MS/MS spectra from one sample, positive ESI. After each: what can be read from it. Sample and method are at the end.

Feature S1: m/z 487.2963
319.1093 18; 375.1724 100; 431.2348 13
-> [M+H]+ of C29H43O4P; best candidate, uncertain: CC(C)(C)c1cc2c(c(C(C)(C)C)c1)OP(=O)(O)Oc1c(cc(C(C)(C)C)cc1C(C)(C)C)C2. Class: Organic phosphoric acids and derivatives. Eluted at 7.6 min.
Fragment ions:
  319.1093 C17H20O4P+
  375.1724 C21H28O4P+
  431.2348 C25H36O4P+
Possible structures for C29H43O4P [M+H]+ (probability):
  CC(C)(C)c1cc2c(c(C(C)(C)C)c1)OP(=O)(O)Oc1c(cc(C(C)(C)C)cc1C(C)(C)C)C2: 0.53
  CC(C)(C)c1ccc2c(C(C)(C)C)c1Cc1c(C(C)(C)C)ccc(c1C(C)(C)C)OP(=O)(O)O2: 0.04
  COP1(=O)Oc2c(cc(C(C)(C)C)cc2C(C)(C)C)-c2cc(C(C)(C)C)cc(C(C)(C)C)c2O1: 0.04
  CC(C)(C)c1cc2c(c(C(C)(C)C)c1)Cc1c(cc(C(C)(C)C)cc1C(C)(C)C)OP(=O)(O)O2: 0.04
  none of these: 0.35

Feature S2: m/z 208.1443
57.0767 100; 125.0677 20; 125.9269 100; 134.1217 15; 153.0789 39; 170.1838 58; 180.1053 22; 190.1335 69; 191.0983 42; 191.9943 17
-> Ion formula probably C11H18N3O+. This scan alone may not settle the call. Some main peaks are unassigned, so the spectrum may be mixed. Eluted at 7.7 min.

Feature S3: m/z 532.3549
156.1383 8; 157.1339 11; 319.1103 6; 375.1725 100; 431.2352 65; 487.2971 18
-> Losses from the precursor: C2H7N to 487.2971. Fragments with one fitting formula: 157.1339 C8H17N2O+, 156.1383 C9H18NO+. No confident formula. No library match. Eluted at 7.9 min.

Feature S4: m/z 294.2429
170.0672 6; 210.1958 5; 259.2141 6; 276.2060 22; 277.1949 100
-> Ion formula probably C18H32NO2+. This scan alone may not settle the call. Some main peaks are unassigned, so the spectrum may be mixed. Eluted at 7.9 min.

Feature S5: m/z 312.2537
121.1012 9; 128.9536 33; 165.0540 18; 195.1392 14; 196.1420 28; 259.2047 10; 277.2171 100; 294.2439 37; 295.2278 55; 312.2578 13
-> Ion formula C18H34NO3+; adduct and structure open. This scan alone may not settle the call. Eluted at 7.9 min.
Fragment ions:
  121.1012 C9H13+
  195.1392 C12H19O2+
  277.2171 C18H29O2+
  294.2439 C18H32NO2+
  295.2278 C18H31O3+

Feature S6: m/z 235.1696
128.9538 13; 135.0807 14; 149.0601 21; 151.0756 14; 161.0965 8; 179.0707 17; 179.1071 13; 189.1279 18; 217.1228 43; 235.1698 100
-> Ion C15H23O2+, likely [M+H]+ of C15H22O2; structure open. Eluted at 8.0 min.
Fragment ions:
  135.0807 C9H11O+
  149.0601 C9H9O2+
  151.0756 C9H11O2+
  161.0965 C11H13O+
  179.1071 C11H15O2+
  189.1279 C13H17O+
  235.1698 precursor
Possible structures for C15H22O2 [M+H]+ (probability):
  Polygodial, CC1(C)CCCC2(C)C(C=O)C(C=O)=CCC12: 0.06
  Acremeremophilane G, C=C(C)C1CC2(C)C(=CC1=O)CC(O)CC2C: 0.05
  CC1(C)CCCC2(C)c3cocc3C(O)CC12: 0.04
  8beta-Hydroxy-3-longipinen-5-one, CC1=CC(=O)C2C3C1C2(C)C(O)CCC3(C)C: 0.04
  none of these: 0.81

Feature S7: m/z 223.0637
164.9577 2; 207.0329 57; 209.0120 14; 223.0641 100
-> Reads as siloxane background ion. Eluted at 8.1 min.

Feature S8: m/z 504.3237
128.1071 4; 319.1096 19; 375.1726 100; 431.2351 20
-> Ion C29H47NO4P+, likely [M+NH4]+ of C29H43O4P; structure open. Eluted at 8.2 min.
Fragment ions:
  319.1096 C17H20O4P+
  375.1726 C21H28O4P+
  431.2351 C25H36O4P+
Possible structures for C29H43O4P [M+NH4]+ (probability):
  CC(C)(C)c1cc2c(c(C(C)(C)C)c1)OP(=O)(O)Oc1c(cc(C(C)(C)C)cc1C(C)(C)C)C2: 0.37
  none of these: 0.63

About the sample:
Species: Homo sapiens
Acquired on: LTQ Orbitrap Velos
Study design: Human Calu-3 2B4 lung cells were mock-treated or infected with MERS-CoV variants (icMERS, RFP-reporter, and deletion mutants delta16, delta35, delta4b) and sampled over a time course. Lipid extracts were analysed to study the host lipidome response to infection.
Time: 12 hours
Material: Calu-3 2B4 cells
Treatment: mock infection
Method: lipidomics, positive mode
Data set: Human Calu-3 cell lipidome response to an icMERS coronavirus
